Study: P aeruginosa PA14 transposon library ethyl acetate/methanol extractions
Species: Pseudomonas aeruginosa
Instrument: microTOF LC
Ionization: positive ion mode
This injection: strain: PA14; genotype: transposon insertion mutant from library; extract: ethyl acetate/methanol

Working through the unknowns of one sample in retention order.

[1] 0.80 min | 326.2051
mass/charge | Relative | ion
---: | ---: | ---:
70.0670 | 23 | C4H8N+
86.0997 | 8 | 
98.0606 | 25 | C5H8NO+
111.0774 | 8 | 
118.0698 | 9 | 
126.0750 | 9 | 
146.0219 | 10 | 
148.0267 | 10 | 
160.0330 | 8 | 
167.0716 | 6 | C9H11O3+ (loss of C7H17N3O)
167.1499 | 10 | 
190.0248 | 10 | 
191.0335 | 10 | 
213.1238 | 100 | C10H17N2O3+ (loss of C6H11NO)
214.1286 | 19 | 
215.1493 | 9 | 
224.0231 | 7 | 
297.0821 | 11 | 
Result: Likely formula C16H27N3O4 ([M+H]+, ion C16H28N3O4+). This scan alone may not settle the call.
Chance of each structure for C16H27N3O4 [M+H]+: Ile-Pro-Pro, CCC(C)C(N)C(=O)N1CCCC1C(=O)N1CCCC1C(=O)O, p=0.22; Leu-Pro-Pro, CC(C)CC(N)C(=O)N1CCCC1C(=O)N1CCCC1C(=O)O, p=0.21; something else, p=0.57

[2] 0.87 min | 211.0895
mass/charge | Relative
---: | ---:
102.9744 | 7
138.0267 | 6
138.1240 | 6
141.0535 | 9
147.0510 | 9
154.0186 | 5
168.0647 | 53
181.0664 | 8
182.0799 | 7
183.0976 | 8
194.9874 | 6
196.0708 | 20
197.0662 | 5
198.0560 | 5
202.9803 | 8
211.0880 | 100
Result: Tentative composition C13H11N2O+. This scan alone may not settle the call.

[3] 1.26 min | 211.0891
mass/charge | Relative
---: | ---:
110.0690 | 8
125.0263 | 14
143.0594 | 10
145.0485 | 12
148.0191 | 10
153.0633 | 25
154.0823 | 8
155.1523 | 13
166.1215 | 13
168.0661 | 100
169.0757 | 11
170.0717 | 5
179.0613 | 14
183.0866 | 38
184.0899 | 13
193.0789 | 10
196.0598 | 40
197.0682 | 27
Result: Likely Pyocyanin, C[n+]1c2ccccc2nc2c([O-])cccc21 (C13H10N2O, [M+H]+). Much of the strong signal is not assigned to this ion.

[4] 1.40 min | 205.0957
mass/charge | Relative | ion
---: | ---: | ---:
91.0531 | 18 | C7H7+ (loss of C4H6N2O2)
105.0700 | 5 | C8H9+ (loss of C3H4N2O2)
115.0515 | 37 | C4H7N2O2+ (loss of C7H6)
116.0602 | 9 | 
117.0608 | 17 | 
118.0643 | 100 | C8H8N+ (piece *c1c[nH]c2ccccc12)
119.0678 | 14 | 
128.0483 | 4 | C9H6N+ (loss of C2H7NO2)
130.0661 | 17 | C9H8N+ indolylmethyl (quinolinium)
132.0806 | 17 | C9H10N+ (piece *Cc1c[nH]c2ccccc12)
142.0637 | 23 | C10H8N+ (loss of CH5NO2)
143.0726 | 37 | 
144.0795 | 39 | C10H10N+ (loss of CH3NO2)
146.0582 | 45 | C9H8NO+ (loss of C2H5NO)
147.0630 | 11 | 
159.0907 | 15 | C10H11N2+ tryptophan immonium
170.0599 | 11 | C11H8NO+ (loss of H2O + NH3)
188.0702 | 6 | C11H10NO2+ (loss of NH3)
Result: Likely Tryptophan, NC(Cc1c[nH]c2ccccc12)C(=O)O (C11H12N2O2, [M+H]+).
Chance of each structure for C11H12N2O2 [M+H]+: Tryptophan, NC(Cc1c[nH]c2ccccc12)C(=O)O, p=0.71; something else, p=0.29

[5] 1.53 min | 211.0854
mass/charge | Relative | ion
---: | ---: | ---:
84.9573 | 4 | 
101.9615 | 4 | 
117.0538 | 3 | 
124.9761 | 3 | 
154.0661 | 3 | 
157.0179 | 5 | 
166.0637 | 3 | 
168.0681 | 100 | 
169.0684 | 7 | 
179.0650 | 4 | 
181.0726 | 4 | 
182.0800 | 9 | 
183.0906 | 24 | C12H11N2+ (loss of CO)
184.0982 | 4 | 
196.0623 | 21 | 
197.0692 | 15 | C12H9N2O+ (loss of CH2)
200.0577 | 3 | 
211.0854 | 81 | C13H11N2O+ precursor
Result: Likely Pyocyanin, C[n+]1c2ccccc2nc2c([O-])cccc21 (C13H10N2O, [M+H]+). Likely class: Diazanaphthalenes.
Chance of each structure for C13H10N2O [M+H]+: Pyocyanin, C[n+]1c2ccccc2nc2c([O-])cccc21, p=0.87; something else, p=0.13

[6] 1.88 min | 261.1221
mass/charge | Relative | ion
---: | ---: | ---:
70.0611 | 18 | 
71.0623 | 9 | 
84.0806 | 12 | C5H10N+ (loss of C9H7NO3)
91.0532 | 13 | C7H7+ (loss of C7H10N2O3)
98.0586 | 15 | C5H8NO+ (loss of C9H9NO2)
107.0481 | 100 | C7H7O+ (loss of C7H10N2O2)
108.0507 | 15 | 
113.0680 | 9 | 
114.0529 | 8 | 
119.0442 | 9 | C3H7N2O3+ (loss of C11H10)
136.0766 | 34 | C8H10NO+ (loss of C6H7NO2)
147.0424 | 16 | C9H7O2+ (loss of C5H10N2O)
154.0730 | 27 | 
155.0808 | 36 | C7H11N2O2+ (loss of C7H6O)
164.0658 | 10 | 
175.0631 | 8 | 
199.0406 | 8 | 
233.1293 | 10 | C13H17N2O2+ (loss of CO)
Result: [M+H]+ of C14H16N2O3; probably cyclo(tyrosyl-prolyl), O=C1NC(Cc2ccc(O)cc2)C(=O)N2CCCC12 or a near isomer.
Chance of each structure for C14H16N2O3 [M+H]+: cyclo(tyrosyl-prolyl), O=C1NC(Cc2ccc(O)cc2)C(=O)N2CCCC12, p=0.84; something else, p=0.16

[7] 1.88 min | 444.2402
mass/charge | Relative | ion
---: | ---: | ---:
70.0627 | 9 | 
87.0521 | 6 | 
115.0831 | 5 | 
147.0764 | 36 | 
173.1311 | 15 | C13H17+
198.1152 | 5 | 
201.1284 | 9 | C14H17O+
213.1119 | 8 | C11H17O4+
214.1178 | 5 | 
215.1389 | 7 | 
217.0986 | 5 | C17H13+
227.1057 | 17 | C15H15O2+
230.0999 | 7 | C10H16NO5+
231.1010 | 17 | C14H15O3+
244.1307 | 100 | 
245.1293 | 23 | 
246.1105 | 5 | C14H16NO3+ (loss of C11H18O3)
312.1625 | 5 | C19H22NO3+ (loss of C6H12O3)
Result: Tentative composition C25H34NO6+. The call may need more than this one scan.

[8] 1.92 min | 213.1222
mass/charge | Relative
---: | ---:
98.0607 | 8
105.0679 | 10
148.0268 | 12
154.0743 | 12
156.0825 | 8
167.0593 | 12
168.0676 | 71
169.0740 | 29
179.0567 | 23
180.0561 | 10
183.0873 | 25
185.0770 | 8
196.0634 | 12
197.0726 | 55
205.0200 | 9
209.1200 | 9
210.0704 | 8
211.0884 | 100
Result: Tentative composition C10H17N2O3+. Possibly formed in the source. Much of the strong signal is not assigned to this ion.

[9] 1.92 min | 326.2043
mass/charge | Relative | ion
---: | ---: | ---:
84.0489 | 6 | 
86.0944 | 10 | 
116.0688 | 20 | C5H10NO2+
128.0689 | 4 | C6H10NO2+ (loss of C10H18N2O2)
146.0250 | 9 | 
149.0600 | 4 | C9H9O2+ (loss of C7H19N3O2)
172.0401 | 9 | C10H6NO2+ (loss of C6H22N2O2)
183.1537 | 14 | 
185.1637 | 4 | C10H21N2O+ (loss of C6H7NO3)
190.0342 | 15 | 
191.0294 | 4 | 
213.1242 | 100 | C10H17N2O3+ (loss of C6H11NO)
214.1261 | 9 | 
215.1335 | 7 | 
221.0943 | 4 | 
222.1191 | 5 | 
229.1499 | 5 | 
281.0726 | 6 | 
Result: Tentative composition C16H28N3O4+.
Chance of each structure for C16H27N3O4 [M+H]+: Ile-Pro-Pro, CCC(C)C(N)C(=O)N1CCCC1C(=O)N1CCCC1C(=O)O, p=0.38; Leu-Pro-Pro, CC(C)CC(N)C(=O)N1CCCC1C(=O)N1CCCC1C(=O)O, p=0.12; something else, p=0.50

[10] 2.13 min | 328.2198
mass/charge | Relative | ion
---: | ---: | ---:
70.0620 | 12 | 
86.0914 | 11 | 
129.1073 | 4 | 
159.0349 | 4 | 
169.1336 | 12 | C9H17N2O+ (loss of C7H13NO3)
172.0478 | 7 | 
183.1407 | 8 | 
184.1452 | 5 | C9H18N3O+ (loss of C7H12O3)
207.0836 | 6 | 
208.1095 | 10 | 
211.1430 | 10 | C11H19N2O2+ (loss of C5H11NO2)
215.1398 | 100 | C10H19N2O3+ (loss of C6H11NO)
216.1440 | 20 | 
217.1340 | 6 | C13H17N2O+ (loss of C3H13NO3)
219.1086 | 5 | 
228.0578 | 5 | 
229.1526 | 20 | C11H21N2O3+ (loss of C5H9NO)
323.1819 | 5 | 
Result: Tentative composition C16H30N3O4+.
Chance of each structure for C16H29N3O4 [M+H]+: Ile-Pro-Val, CCC(C)C(N)C(=O)N1CCCC1C(=O)NC(C(=O)O)C(C)C, p=0.31; CCC(C)C(NC(=O)C1CCCN1C(=O)C(N)C(C)C)C(=O)O, p=0.07; Diprotin B, CC(C)CC(NC(=O)C1CCCN1C(=O)C(N)C(C)C)C(=O)O, p=0.04; something else, p=0.58

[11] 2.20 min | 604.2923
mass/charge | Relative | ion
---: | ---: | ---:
136.0760 | 30 | C8H10NO+
169.1339 | 74 | C9H17N2O+
197.1280 | 39 | C10H17N2O2+
227.1040 | 96 | 
228.1063 | 15 | 
229.1185 | 15 | C10H17N2O4+
233.1284 | 77 | C13H17N2O2+
245.1099 | 14 | 
261.1248 | 98 | 
262.1268 | 14 | 
293.1159 | 14 | 
326.1708 | 100 | 
327.1812 | 18 | 
360.1889 | 55 | 
441.2360 | 36 | 
461.2362 | 19 | C23H33N4O6+ (loss of C6H9NO3)
489.2336 | 73 | C24H33N4O7+ (loss of C5H9NO2)
490.2369 | 21 | 
Result: [M+H]+ of C29H41N5O9; probably beta-casochemotide-1, CC(C)C(NC(=O)C1CCCN1C(=O)C(N)Cc1ccc(O)cc1)C(=O)NC(CCC(=O)O)C(=O)N1CCCC1C(=O)O or a near isomer. Likely class: Polypeptides.
Chance of each structure for C29H41N5O9 [M+H]+: beta-casochemotide-1, CC(C)C(NC(=O)C1CCCN1C(=O)C(N)Cc1ccc(O)cc1)C(=O)NC(CCC(=O)O)C(=O)N1CCCC1C(=O)O, p=0.74; something else, p=0.26

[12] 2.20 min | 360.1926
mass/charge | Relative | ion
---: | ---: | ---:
70.0642 | 12 | C4H8N+
86.0965 | 4 | 
104.0496 | 12 | C7H6N+
116.0700 | 3 | 
120.0801 | 12 | C8H10N+
181.0862 | 5 | C10H13O3+ (loss of C6H17N3OS)
183.1547 | 5 | 
184.1491 | 4 | 
201.1058 | 4 | 
217.1316 | 16 | C13H17N2O+ (loss of C3H13NO3S)
229.1545 | 100 | C11H21N2O3+ (loss of C5H9NOS)
230.1573 | 13 | 
247.1107 | 5 | C10H19N2O3S+ (loss of C6H11NO)
263.1404 | 14 | 
292.1658 | 3 | 
301.1571 | 3 | 
312.1918 | 3 | 
356.7011 | 3 | 
Result: Likely formula C16H29N3O4S ([M+H]+, ion C16H30N3O4S+).
Chance of each structure for C16H29N3O4S [M+H]+: Met-Pro-Ile, CCC(C)C(NC(=O)C1CCCN1C(=O)C(N)CCSC)C(=O)O, p=0.26; Met-Pro-Leu, CSCCC(N)C(=O)N1CCCC1C(=O)NC(CC(C)C)C(=O)O, p=0.21; something else, p=0.53

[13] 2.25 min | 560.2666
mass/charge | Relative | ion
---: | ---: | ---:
70.0665 | 2 | 
120.0780 | 4 | 
141.1005 | 14 | 
148.0667 | 2 | 
169.0970 | 18 | C8H13N2O2+
170.1016 | 3 | 
217.1278 | 3 | 
245.1151 | 100 | 
246.1149 | 6 | 
247.1080 | 3 | 
298.1506 | 5 | 
316.1643 | 5 | 
317.1760 | 2 | 
392.1837 | 6 | 
Result: [M+H]+ of C27H37N5O8; probably CC(N)C(=O)N1CCCC1C(=O)NC(Cc1ccccc1)C(=O)N1CCCC1C(=O)NC(CCC(=O)O)C(=O)O or a near isomer.
Chance of each structure for C27H37N5O8 [M+H]+: CC(N)C(=O)N1CCCC1C(=O)NC(Cc1ccccc1)C(=O)N1CCCC1C(=O)NC(CCC(=O)O)C(=O)O, p=0.76; something else, p=0.24

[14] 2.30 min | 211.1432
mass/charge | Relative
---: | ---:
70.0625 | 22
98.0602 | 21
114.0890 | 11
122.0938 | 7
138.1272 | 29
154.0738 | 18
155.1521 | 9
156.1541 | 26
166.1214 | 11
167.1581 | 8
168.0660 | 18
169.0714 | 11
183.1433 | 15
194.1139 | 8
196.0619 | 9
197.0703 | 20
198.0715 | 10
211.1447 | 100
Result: [M+H]+ of C11H18N2O2; a weak lead is Cyclo(proline-leucine), CC(C)CC1NC(=O)C2CCCN2C1=O or something close to it.

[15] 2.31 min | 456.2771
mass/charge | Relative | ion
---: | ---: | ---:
115.0844 | 13 | 
169.1337 | 15 | C9H17N2O+
197.1278 | 48 | C10H17N2O2+
198.1231 | 33 | C9H16N3O2+
211.1422 | 10 | 
226.1167 | 100 | 
227.1179 | 8 | 
242.1479 | 63 | 
243.1346 | 39 | C11H19N2O4+
244.1392 | 19 | 
245.1290 | 13 | C14H17N2O2+
260.1595 | 33 | C11H22N3O4+ (loss of C10H16N2O2)
325.1853 | 9 | C15H25N4O4+ (loss of C6H13NO2)
326.1938 | 9 | 
340.1867 | 19 | C16H26N3O5+ (loss of C5H12N2O)
357.2139 | 58 | C16H29N4O5+ (loss of C5H9NO)
358.2128 | 22 | C20H28N3O3+ (loss of CH10N2O3)
360.1894 | 15 | 
Result: Likely formula C21H37N5O6 ([M+H]+, ion C21H38N5O6+).
Chance of each structure for C21H37N5O6 [M+H]+: CC(C)CC(NC(=O)C(CCC(N)=O)NC(=O)C1CCCN1C(=O)C(N)C(C)C)C(=O)O (in silico), p=0.07; CCC(C)C(NC(=O)C(CCC(N)=O)NC(=O)C1CCCN1C(=O)C(N)C(C)C)C(=O)O (in silico), p=0.04; something else, p=0.89

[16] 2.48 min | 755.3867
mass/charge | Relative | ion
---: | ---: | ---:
167.0803 | 9 | 
183.1465 | 5 | 
184.1083 | 11 | C8H14N3O2+
195.0764 | 5 | C9H11N2O3+
203.0697 | 7 | 
212.1035 | 60 | C9H14N3O3+
213.1056 | 13 | 
229.1551 | 100 | C11H21N2O3+
230.1563 | 15 | 
264.1338 | 6 | C13H18N3O3+
309.1528 | 10 | 
316.1501 | 10 | 
343.1986 | 12 | 
423.2223 | 7 | 
440.2508 | 75 | 
441.2559 | 15 | 
482.2230 | 6 | 
527.2427 | 6 | 
Result: Likely formula C33H54N8O12 ([M+H]+, ion C33H55N8O12+).

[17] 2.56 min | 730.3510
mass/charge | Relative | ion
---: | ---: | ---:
129.1050 | 5 | 
147.1145 | 12 | C6H15N2O2+
167.0777 | 7 | 
179.0823 | 4 | 
215.0841 | 5 | 
217.1328 | 38 | C13H17N2O+
218.1411 | 4 | 
226.1525 | 16 | 
243.0761 | 4 | 
244.1666 | 100 | C11H22N3O3+
245.1651 | 24 | C15H21N2O+
247.8763 | 4 | 
340.1345 | 24 | 
341.1458 | 4 | 
391.2350 | 5 | 
459.2142 | 4 | 
488.2890 | 12 | 
730.3594 | 30 | C35H52N7O8S+ precursor
Result: Likely formula C35H51N7O8S ([M+H]+, ion C35H52N7O8S+). Likely class: Carboxylic acids and derivatives.

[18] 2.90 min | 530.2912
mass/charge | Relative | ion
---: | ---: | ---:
116.0150 | 3 | 
120.0871 | 7 | 
127.0871 | 12 | C6H11N2O+
128.0881 | 5 | 
155.0784 | 21 | 
169.0923 | 4 | 
183.1485 | 7 | C10H19N2O+
192.1677 | 3 | 
217.1305 | 7 | C8H17N4O3+
229.1555 | 100 | C11H21N2O3+
230.1580 | 10 | 
245.1244 | 4 | C9H17N4O4+
274.1531 | 6 | 
280.1652 | 4 | C14H22N3O3+
284.1427 | 9 | 
302.1469 | 8 | C11H20N5O5+
431.5019 | 4 | 
523.1544 | 4 | 
Result: Tentative composition C22H40N7O8+. The call may need more than this one scan.

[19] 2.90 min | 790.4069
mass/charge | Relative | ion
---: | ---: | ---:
120.0801 | 5 | C8H10N+
136.0753 | 7 | C8H10NO+
155.0806 | 15 | C7H11N2O2+
217.1288 | 15 | C8H17N4O3+
229.1558 | 65 | C11H21N2O3+
230.1597 | 12 | 
233.1258 | 24 | 
245.1221 | 8 | 
252.1329 | 5 | 
261.1238 | 24 | C14H17N2O3+
286.1766 | 17 | 
287.1778 | 5 | 
383.2298 | 100 | 
384.2290 | 19 | 
408.1871 | 9 | 
530.2949 | 16 | 
531.2996 | 11 | 
562.2635 | 7 | 
Result: [M+H]+ of C41H55N7O9; probably CCC(C)C(NC(=O)C1CCCN1C(=O)CNC(=O)C1CCCN1C(=O)C(Cc1ccccc1)NC(=O)C1CCCN1C(=O)C(N)Cc1ccc(O)cc1)C(=O)O or a near isomer.
Chance of each structure for C41H55N7O9 [M+H]+: CCC(C)C(NC(=O)C1CCCN1C(=O)CNC(=O)C1CCCN1C(=O)C(Cc1ccccc1)NC(=O)C1CCCN1C(=O)C(N)Cc1ccc(O)cc1)C(=O)O, p=0.71; something else, p=0.29

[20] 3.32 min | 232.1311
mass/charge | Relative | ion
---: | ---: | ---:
89.0377 | 4 | C7H5+ (loss of C7H13NO2)
94.0565 | 3 | 
143.0746 | 3 | 
144.0408 | 4 | 
158.0591 | 13 | C10H8NO+ (loss of C4H10O)
159.0678 | 100 | 
160.0689 | 6 | 
162.0517 | 21 | 
172.0755 | 27 | C11H10NO+ (loss of C3H8O)
173.0813 | 5 | 
175.0632 | 13 | 
176.0694 | 8 | C10H10NO2+ (loss of C4H8)
186.0893 | 27 | C12H12NO+ (loss of C2H6O)
187.0906 | 4 | 
188.0987 | 4 | 
204.1265 | 3 | 
230.1185 | 3 | 
232.1328 | 58 | C14H18NO2+ precursor
Result: Tentatively 1-hydroxy-2-pentylquinolin-4-one, CCCCCc1cc(=O)c2ccccc2n1O (C14H17NO2, [M+H]+).
Chance of each structure for C14H17NO2 [M+H]+: 1-hydroxy-2-pentylquinolin-4-one, CCCCCc1cc(=O)c2ccccc2n1O, p=0.57; something else, p=0.43

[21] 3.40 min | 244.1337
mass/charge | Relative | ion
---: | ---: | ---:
128.0665 | 11 | 
146.0559 | 19 | 
154.0665 | 11 | C11H8N+ (loss of C4H10O2)
156.0746 | 10 | 
157.0876 | 10 | 
158.0590 | 21 | C10H8NO+ (loss of C5H10O)
159.0662 | 100 | 
160.0782 | 16 | 
162.0539 | 11 | C9H8NO2+ (loss of C6H10)
172.0677 | 18 | 
173.0774 | 16 | 
175.0621 | 17 | 
183.0659 | 12 | 
184.0762 | 30 | C12H10NO+ (loss of C3H8O)
185.0854 | 16 | 
186.0844 | 22 | 
198.0918 | 11 | C13H12NO+ (loss of C2H6O)
212.1103 | 16 | 
Result: Likely formula C15H17NO2 ([M+H]+, ion C15H18NO2+).

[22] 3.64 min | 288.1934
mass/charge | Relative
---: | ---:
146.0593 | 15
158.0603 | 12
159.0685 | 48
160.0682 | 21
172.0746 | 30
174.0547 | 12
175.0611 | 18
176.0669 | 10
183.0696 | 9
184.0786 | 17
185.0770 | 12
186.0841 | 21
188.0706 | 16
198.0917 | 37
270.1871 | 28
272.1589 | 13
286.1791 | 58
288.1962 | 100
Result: The ion is C18H26NO2+.

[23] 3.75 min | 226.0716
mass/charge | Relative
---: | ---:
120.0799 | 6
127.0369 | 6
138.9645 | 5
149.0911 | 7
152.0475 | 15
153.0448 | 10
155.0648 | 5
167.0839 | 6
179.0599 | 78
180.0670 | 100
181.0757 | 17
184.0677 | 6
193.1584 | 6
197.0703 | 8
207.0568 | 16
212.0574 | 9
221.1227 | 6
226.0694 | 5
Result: Tentative composition C10H12NO5+.

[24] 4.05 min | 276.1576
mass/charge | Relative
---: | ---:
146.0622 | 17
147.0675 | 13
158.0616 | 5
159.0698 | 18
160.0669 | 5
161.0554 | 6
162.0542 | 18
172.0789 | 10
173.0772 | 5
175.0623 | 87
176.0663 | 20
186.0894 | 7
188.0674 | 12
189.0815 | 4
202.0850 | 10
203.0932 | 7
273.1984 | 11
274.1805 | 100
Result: The ion is C16H22NO3+.

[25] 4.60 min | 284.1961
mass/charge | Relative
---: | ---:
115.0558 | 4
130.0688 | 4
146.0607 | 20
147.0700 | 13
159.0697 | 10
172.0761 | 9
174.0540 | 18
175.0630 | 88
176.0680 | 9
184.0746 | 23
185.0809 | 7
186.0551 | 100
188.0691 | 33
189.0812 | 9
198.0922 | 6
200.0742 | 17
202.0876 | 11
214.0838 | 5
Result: Probably not a sample metabolite as such: calcium adduct ion, CaC13H30N3O+.
